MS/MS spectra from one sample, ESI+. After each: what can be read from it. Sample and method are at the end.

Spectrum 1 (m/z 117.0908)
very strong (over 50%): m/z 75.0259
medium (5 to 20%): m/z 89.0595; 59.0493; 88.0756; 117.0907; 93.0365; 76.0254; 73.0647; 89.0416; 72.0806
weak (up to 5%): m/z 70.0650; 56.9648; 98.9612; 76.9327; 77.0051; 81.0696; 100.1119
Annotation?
Best ion formula, uncertain: C6H13O2+. This spectrum alone may not be enough to confirm it. Some main peaks are unassigned, so the spectrum may be mixed. Observed at 2.8 min.

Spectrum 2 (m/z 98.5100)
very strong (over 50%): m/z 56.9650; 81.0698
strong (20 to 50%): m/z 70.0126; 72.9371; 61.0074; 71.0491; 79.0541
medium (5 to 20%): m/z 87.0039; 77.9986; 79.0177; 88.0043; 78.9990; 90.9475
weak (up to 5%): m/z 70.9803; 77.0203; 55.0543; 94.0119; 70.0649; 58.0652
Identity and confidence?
No formula scored well. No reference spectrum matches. Observed at 2.8 min.

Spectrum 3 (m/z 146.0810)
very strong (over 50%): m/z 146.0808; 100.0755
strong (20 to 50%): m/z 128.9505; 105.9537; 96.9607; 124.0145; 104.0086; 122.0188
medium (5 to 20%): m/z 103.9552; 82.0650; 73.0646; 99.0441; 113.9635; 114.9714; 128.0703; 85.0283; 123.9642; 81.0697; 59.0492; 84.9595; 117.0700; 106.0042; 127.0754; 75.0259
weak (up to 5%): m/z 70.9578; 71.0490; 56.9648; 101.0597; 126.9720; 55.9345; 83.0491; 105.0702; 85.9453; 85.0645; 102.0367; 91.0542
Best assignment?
Likely formula C6H11NO3 ([M+H]+, ion C6H12NO3+). Observed at 2.8 min.

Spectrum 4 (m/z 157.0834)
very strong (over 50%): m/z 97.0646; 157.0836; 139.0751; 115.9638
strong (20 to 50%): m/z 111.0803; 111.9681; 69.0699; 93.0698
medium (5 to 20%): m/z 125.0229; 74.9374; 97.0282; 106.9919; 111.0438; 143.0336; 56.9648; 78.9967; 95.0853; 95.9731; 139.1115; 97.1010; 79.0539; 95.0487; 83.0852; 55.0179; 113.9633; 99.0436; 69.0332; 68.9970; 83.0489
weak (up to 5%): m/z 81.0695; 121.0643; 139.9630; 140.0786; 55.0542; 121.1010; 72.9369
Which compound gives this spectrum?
Composition C6H14NaO3+; not identified further. Another ion of the same compound would help confirm this. Observed at 2.8 min.

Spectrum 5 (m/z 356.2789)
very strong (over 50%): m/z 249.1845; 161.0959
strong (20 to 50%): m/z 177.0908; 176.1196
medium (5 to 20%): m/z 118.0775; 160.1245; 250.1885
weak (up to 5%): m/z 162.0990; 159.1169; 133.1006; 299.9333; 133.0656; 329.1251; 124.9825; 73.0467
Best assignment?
Best ion formula, uncertain: C20H38NO4+. Observed at 2.8 min.
Peak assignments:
  118.0775 = C9H10+•
  161.0959 = C11H13O+ (C9H25NO3 lost)
  176.1196 = C12H16O+•
  177.0908 = C11H13O2+ (C9H25NO2 lost)

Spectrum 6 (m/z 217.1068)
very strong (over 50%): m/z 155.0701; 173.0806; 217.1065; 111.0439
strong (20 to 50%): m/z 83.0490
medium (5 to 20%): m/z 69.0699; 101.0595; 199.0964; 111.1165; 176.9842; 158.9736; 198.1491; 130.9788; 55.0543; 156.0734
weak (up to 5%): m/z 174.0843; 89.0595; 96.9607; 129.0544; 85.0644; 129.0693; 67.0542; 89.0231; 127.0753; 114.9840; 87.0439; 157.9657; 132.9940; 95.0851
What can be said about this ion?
Tentatively Lactone G (AA-DEG), O=C1CCCCC(=O)OCCOCCO1 or a related isomer (C10H16O5, [M+H]+). Observed at 2.8 min.
Candidates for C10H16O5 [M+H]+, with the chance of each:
  Lactone G (AA-DEG), O=C1CCCCC(=O)OCCOCCO1: 0.30
  something else: 0.70
Peak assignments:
  55.0543 = C4H7+ (C6H10O5 lost)
  69.0699 = C5H9+ (C5H8O5 lost)
  83.0490 = C5H7O+ (C5H10O4 lost)
  85.0644 = C5H9O+ (C5H8O4 lost)
  89.0595 = C4H9O2+ (C6H8O3 lost)
  101.0595 = C5H9O2+ (C5H8O3 lost)
  111.0439 = C6H7O2+ (C4H10O3 lost)
  111.1165 = C8H15+ (C2H2O5 lost)
  129.0544 = C6H9O3+ (C4H8O2 lost)
  155.0701 = C8H11O3+ (C2H6O2 lost)
  173.0806 = C8H13O4+ (C2H4O lost)
  199.0964 = C10H15O4+ (H2O lost)
  217.1065 = precursor

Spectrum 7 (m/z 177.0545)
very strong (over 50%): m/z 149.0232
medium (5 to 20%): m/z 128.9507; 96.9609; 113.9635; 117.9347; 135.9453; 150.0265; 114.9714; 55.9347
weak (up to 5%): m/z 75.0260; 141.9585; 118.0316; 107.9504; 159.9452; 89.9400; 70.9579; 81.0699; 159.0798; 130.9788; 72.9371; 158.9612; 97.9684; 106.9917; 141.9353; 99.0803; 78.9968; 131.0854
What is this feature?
[M+H-H2O]+ of C10H10O4; best candidate, uncertain: Monoethyl phthalate, CCOC(=O)c1ccccc1C(=O)O. Observed at 2.8 min.
Candidates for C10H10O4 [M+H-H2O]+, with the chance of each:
  Monoethyl phthalate, CCOC(=O)c1ccccc1C(=O)O: 0.52
  something else: 0.48
Peak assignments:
  149.0232 = C8H5O3+ (C2H4 lost)

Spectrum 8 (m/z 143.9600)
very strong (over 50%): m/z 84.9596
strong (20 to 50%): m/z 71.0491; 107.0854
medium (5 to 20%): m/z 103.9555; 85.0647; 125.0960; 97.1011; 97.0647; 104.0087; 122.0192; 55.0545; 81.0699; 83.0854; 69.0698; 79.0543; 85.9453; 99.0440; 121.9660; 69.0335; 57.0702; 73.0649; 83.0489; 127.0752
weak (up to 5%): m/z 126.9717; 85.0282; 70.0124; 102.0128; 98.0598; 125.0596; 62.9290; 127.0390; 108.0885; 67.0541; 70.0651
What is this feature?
No formula scored well. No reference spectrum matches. Observed at 2.8 min.

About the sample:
Organisms in the study include: Bacteria, Fungi
MS platform: Q Exactive Plus
Method: reverse phase LC-MS/MS, Q Exactive Plus
Material: wood shavings extract
Extract: 50% methanol soak
Dataset: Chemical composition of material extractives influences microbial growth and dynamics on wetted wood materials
